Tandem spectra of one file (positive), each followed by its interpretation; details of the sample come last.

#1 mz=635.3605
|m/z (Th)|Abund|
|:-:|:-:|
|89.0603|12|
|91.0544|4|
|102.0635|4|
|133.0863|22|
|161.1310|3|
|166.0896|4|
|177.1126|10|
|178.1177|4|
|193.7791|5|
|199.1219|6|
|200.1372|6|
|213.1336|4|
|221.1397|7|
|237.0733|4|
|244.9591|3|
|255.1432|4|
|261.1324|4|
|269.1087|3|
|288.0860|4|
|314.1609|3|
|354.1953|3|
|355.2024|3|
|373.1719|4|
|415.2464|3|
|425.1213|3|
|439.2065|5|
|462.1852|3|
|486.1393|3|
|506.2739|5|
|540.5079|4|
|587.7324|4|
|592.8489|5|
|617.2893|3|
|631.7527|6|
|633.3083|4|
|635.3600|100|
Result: Best ion formula, uncertain: C29H56NaO13+. Another ion of the same compound would help confirm this. It comes off at 259 s.

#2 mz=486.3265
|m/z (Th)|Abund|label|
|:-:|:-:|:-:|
|133.0848|20|C6H13O3+|
|143.1062|100|C8H15O2+|
|144.1113|17||
|166.0926|4||
|168.1014|4|C9H14NO2+|
|177.1153|5||
|218.1040|4||
|252.0609|5||
|275.1837|6||
|295.1581|4||
|317.1884|4||
|412.3184|7||
|430.3378|7||
|469.2983|61|C22H45O10+ loss of NH3|
|470.3003|10||
|484.7838|6||
|486.3307|38|precursor|
Result: Best ion formula, uncertain: C22H48NO10+. Another ion of the same compound would help confirm this. (p = 0.64). It comes off at 263 s.

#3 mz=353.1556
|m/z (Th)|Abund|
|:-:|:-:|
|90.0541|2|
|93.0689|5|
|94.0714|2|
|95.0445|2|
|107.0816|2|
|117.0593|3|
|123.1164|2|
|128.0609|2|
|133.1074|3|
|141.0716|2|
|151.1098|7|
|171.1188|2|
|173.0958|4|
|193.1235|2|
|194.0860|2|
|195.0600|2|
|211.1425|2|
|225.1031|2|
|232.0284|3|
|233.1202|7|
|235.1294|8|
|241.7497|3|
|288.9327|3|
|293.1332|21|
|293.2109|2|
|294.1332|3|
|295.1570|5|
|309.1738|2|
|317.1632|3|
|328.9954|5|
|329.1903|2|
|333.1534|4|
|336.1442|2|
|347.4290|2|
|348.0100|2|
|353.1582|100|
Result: Best ion formula, uncertain: C16H26NaO7+. This scan alone may not settle the call. It comes off at 262 s.

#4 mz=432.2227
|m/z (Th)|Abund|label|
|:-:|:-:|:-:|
|97.1015|8|C7H13+|
|117.0680|7||
|129.0755|6||
|133.0741|6||
|133.1057|7||
|135.0784|7||
|147.1132|10||
|157.0916|8||
|159.0796|6|C11H11O+|
|169.0208|7||
|173.1028|9||
|174.8721|9||
|175.0589|6|C7H11O5+|
|175.1144|24||
|177.1198|8||
|183.1153|10|C14H15+|
|213.1190|8||
|219.0488|6|C8H11O7+|
|227.9541|6||
|229.9267|7||
|235.1336|100|C14H19O3+|
|236.1241|10||
|261.0461|7||
|280.0003|6||
|295.1541|72|C16H23O5+|
|296.1587|7||
|331.9544|6||
|351.0965|6||
|358.7700|6||
|381.2841|6||
|394.1282|6||
|408.1607|7||
|414.3452|12||
|415.4248|7||
|429.2291|9||
|430.2472|6||
Result: Best ion formula, uncertain: C20H34NO9+. (p = 0.85). It comes off at 263 s.

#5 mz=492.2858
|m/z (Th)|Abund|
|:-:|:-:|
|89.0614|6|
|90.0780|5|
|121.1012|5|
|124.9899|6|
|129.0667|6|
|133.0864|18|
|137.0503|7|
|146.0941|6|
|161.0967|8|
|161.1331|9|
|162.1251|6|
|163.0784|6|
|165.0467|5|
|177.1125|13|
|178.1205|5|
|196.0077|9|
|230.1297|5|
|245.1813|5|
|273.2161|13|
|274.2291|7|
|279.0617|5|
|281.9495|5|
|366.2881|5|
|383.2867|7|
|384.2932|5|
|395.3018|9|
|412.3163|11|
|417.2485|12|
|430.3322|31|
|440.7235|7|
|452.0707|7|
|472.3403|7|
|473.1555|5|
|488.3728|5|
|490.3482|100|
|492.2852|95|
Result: Fragments with one fitting formula: 161.1331 C12H17+, 133.0864 C6H13O3+. Often a marker: 133.0864 (polyethylene glycol unit); isomers are possible. It comes off at 265 s.

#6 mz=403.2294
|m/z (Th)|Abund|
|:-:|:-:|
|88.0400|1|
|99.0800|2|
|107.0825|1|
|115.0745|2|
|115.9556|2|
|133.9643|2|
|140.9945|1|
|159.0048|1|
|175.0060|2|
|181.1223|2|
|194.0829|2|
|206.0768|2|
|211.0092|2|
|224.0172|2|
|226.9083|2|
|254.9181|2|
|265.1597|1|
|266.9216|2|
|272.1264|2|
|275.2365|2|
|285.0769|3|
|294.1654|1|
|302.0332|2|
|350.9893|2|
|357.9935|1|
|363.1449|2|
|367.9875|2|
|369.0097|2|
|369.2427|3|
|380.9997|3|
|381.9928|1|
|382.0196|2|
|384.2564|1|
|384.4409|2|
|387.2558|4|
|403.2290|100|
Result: Best ion formula, uncertain: C24H35O3S+. This scan alone may not settle the call. It comes off at 257 s.

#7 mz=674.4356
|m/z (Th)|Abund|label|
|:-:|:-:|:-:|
|133.0864|24|C6H13O3+|
|168.1091|9||
|169.0178|8||
|177.1122|12||
|199.1322|100|C11H19O3+|
|200.1320|16||
|222.1471|7|C13H20NO2+|
|237.1448|7||
|251.1524|8||
|274.1367|6||
|317.1246|6||
|323.9111|7||
|337.0686|6||
|340.9606|9||
|349.1797|7|C23H25O3+|
|369.2225|6|C27H29O+|
|379.1133|10||
|395.1522|6||
|403.0312|6||
|415.1287|6||
|419.2245|13||
|439.1866|7||
|444.0344|6||
|452.5201|7||
|468.8368|7||
|473.1524|8||
|496.4746|8||
|575.2099|6||
|591.3698|7|C30H55O11+ loss of CH9NO3|
|597.3256|9||
|599.1971|7||
|617.8553|7||
|640.3961|12||
|671.4319|8||
|672.7556|6||
|674.4393|39||
Result: Best ion formula, uncertain: C31H64NO14+. This scan alone may not settle the call. (p = 0.75). It comes off at 260 s.

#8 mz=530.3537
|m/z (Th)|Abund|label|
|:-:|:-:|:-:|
|143.1055|100|C8H15O2+ from *CCOC(=O)CCCCC|
|144.1093|9||
|177.1116|7||
|513.3228|37|C24H49O11+ loss of NH3|
|514.3355|8||
|530.3536|58|precursor|
Result: Likely CCCCCC(=O)OCCOCCOCCOCCOCCOCCOCCOCCOCCO (C24H48O11, [M+NH4]+). Class: Fatty Acyls. (p = 0.70). It comes off at 265 s.
Possible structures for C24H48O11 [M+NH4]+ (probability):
CCCCCC(=O)OCCOCCOCCOCCOCCOCCOCCOCCOCCO, p=0.70
none of these, p=0.30

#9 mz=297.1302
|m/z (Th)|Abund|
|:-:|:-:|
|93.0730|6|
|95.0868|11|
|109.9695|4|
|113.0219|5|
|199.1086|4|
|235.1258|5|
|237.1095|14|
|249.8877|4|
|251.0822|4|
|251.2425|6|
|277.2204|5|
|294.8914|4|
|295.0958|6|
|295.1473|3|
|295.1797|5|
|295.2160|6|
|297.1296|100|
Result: Ion formula C13H22NaO6+; adduct and structure open. This scan alone may not settle the call. It comes off at 265 s.

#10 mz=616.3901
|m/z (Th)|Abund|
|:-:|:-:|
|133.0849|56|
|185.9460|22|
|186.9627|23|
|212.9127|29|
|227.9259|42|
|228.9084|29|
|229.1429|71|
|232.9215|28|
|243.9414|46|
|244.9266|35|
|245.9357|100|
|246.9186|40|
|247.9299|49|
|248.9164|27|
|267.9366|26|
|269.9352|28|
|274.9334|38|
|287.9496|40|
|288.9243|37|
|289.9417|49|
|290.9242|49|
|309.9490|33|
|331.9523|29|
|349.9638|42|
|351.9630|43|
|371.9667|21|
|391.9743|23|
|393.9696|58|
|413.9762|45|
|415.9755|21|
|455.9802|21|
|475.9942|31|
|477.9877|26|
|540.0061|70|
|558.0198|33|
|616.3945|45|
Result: Best ion formula, uncertain: C28H58NO13+. This scan alone may not settle the call. Some main peaks are unassigned, so the spectrum may be mixed. It comes off at 257 s.

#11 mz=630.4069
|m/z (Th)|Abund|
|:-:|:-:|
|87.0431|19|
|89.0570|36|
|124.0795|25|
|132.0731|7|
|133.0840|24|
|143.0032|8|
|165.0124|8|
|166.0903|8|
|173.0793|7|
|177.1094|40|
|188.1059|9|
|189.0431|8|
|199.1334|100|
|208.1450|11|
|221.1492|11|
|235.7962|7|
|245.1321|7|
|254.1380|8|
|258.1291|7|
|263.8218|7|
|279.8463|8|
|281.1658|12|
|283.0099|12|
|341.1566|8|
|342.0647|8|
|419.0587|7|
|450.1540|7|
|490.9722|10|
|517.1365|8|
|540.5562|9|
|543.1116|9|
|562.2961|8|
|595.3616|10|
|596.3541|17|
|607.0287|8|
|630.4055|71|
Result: Best ion formula, uncertain: C29H60NO13+. This scan alone may not settle the call. It comes off at 258 s.

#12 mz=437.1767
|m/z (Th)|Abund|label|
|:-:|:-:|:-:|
|89.0630|2||
|99.9891|2||
|117.0369|2||
|117.0707|2||
|128.0634|3||
|131.0797|2||
|142.0809|2||
|143.0788|2||
|143.1046|2||
|147.0744|2||
|149.1312|2||
|169.1011|2|C13H13+|
|175.1111|6|C12H15O+|
|176.1123|3||
|179.1447|2||
|189.1069|2||
|235.1318|11|C14H19O3+|
|236.1356|2||
|237.1482|2|C14H21O3+|
|242.1203|2||
|281.0618|2|C11H14NaO7+|
|295.1335|2|C19H19O3+|
|298.1603|2||
|317.1403|3||
|318.1354|2||
|322.1145|2||
|330.6999|3||
|342.1796|2||
|377.1541|23|C18H26NaO7+ loss of C2H4O2|
|378.1566|6||
|379.1824|2||
|399.2851|2||
|408.3353|2||
|427.0752|2||
|435.2694|2||
|437.1774|100|precursor|
Result: Best ion formula, uncertain: C20H30NaO9+. This scan alone may not settle the call. (p = 0.89). It comes off at 263 s.

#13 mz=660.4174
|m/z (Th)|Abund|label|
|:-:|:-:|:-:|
|83.0503|10||
|89.0597|10|C4H9O2+|
|121.0975|7||
|131.0658|9||
|133.0846|7||
|199.1358|9||
|206.0897|8||
|229.1447|100|C15H19NO+•|
|230.1477|24||
|255.1571|16|C14H23O4+|
|271.1417|8||
|273.1617|19|C21H21+|
|274.1531|8||
|287.1626|8|C18H23O3+|
|298.1719|10||
|317.1991|10||
|344.2267|9||
|359.6578|9||
|375.2399|11||
|379.0344|8||
|379.1564|8||
|493.2949|10||
|533.1386|9||
|536.1248|8||
|561.9803|11||
|591.3629|11|C29H53NO11+•|
|609.0976|9||
|611.0073|8||
|626.9976|8||
|633.3762|8||
|642.0455|8||
|643.1219|9||
|643.3864|23|C30H59O14+ loss of NH3|
|644.3911|15||
|658.6401|9||
|660.4183|98|precursor|
Result: Best ion formula, uncertain: C30H62NO14+. This scan alone may not settle the call. (p = 0.67). It comes off at 258 s.

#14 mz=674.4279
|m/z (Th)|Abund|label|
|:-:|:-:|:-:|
|102.0675|9||
|113.0546|6||
|125.0961|8|C8H13O+|
|132.0761|5||
|133.0868|6||
|146.0884|8||
|155.1004|6||
|166.0873|7||
|168.1058|9||
|177.1096|12||
|188.0809|8||
|188.1050|6||
|190.0828|7||
|199.1315|100|C11H19O3+|
|200.1368|13||
|211.1718|6||
|233.7817|6||
|275.1259|7|C16H19O4+|
|292.9555|7||
|303.1062|6|C13H19O8+|
|353.1824|6||
|360.1672|9||
|377.2112|5||
|454.8125|7||
|455.9906|7||
|478.0272|8||
|495.1566|9||
|511.2102|6||
|527.3087|6||
|532.2982|6|C22H46NO13+|
|553.1109|7||
|553.3583|6|C27H53O11+|
|590.1050|6||
|604.3745|7||
|639.5642|6||
|656.3536|7||
Result: Best ion formula, uncertain: C31H64NO14+. This scan alone may not settle the call. (p = 0.64). It comes off at 261 s.

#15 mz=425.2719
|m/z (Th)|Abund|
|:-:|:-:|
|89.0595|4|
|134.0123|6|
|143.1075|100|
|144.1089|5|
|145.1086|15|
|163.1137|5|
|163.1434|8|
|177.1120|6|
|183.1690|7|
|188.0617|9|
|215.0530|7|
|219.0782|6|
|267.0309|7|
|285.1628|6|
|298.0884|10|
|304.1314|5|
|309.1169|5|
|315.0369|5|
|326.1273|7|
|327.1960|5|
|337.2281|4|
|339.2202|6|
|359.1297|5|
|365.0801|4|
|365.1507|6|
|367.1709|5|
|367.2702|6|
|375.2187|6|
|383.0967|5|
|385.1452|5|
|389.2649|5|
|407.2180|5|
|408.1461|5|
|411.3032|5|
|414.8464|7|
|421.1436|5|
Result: Best ion formula, uncertain: C20H41O9+. This scan alone may not settle the call. It comes off at 262 s.

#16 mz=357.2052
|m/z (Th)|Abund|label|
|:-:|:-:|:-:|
|119.0842|5||
|121.0636|27|C8H9O+|
|123.1170|4|C9H15+|
|135.0803|20|C9H11O+|
|136.0832|7||
|137.0932|6||
|147.0790|21||
|151.1165|4||
|158.9578|4||
|161.1035|7||
|171.0802|15|C12H11O+|
|173.0964|7|C12H13O+|
|185.0928|9||
|185.1315|5|C14H17+|
|189.1282|6|C13H17O+|
|203.1400|19||
|205.1247|5||
|223.1088|7||
|225.1254|8||
|226.1285|4||
|237.1288|6||
|253.1567|19|C18H21O+|
|265.1542|22||
|293.1891|15|C21H25O+ loss of CH2O2 + H2O|
|294.1853|11||
|311.2020|30||
|312.2074|7||
|321.1793|4||
|339.1945|100|C22H27O3+ loss of H2O|
|340.1980|36||
|341.2014|5||
|355.1601|6||
|355.2421|7||
|357.2064|14|precursor|
Result: Likely formula C22H28O4 ([M+H]+, ion C22H29O4+). This scan alone may not settle the call. (p = 0.83). It comes off at 256 s.
Possible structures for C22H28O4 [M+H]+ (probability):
vamorolone, CC1CC2C3CCC4=CC(=O)C=CC4(C)C3=CCC2(C)C1(O)C(=O)CO, p=0.32
CC12CC(O)C3(C)C(CCC4=CC(=O)C=CC43C)C1CC=C2C(=O)CO, p=0.11
CC1CC2C3CCC4=CC(=O)C=CC4(C)C3C(O)CC2(C)C1=C(O)C=O, p=0.05
CC1CC2C3CCC4=CC(=O)C=CC4(C)C34OC4CC2(C)C1=C(O)CO, p=0.03
none of these, p=0.49

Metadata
Species: Homo sapiens
MS platform: maXis impact HD
Method: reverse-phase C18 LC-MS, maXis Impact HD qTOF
Extract: 90% ethanol-water
Material: stool (fecal swab)
Project: American Gut Phase 1 - Metabolomics
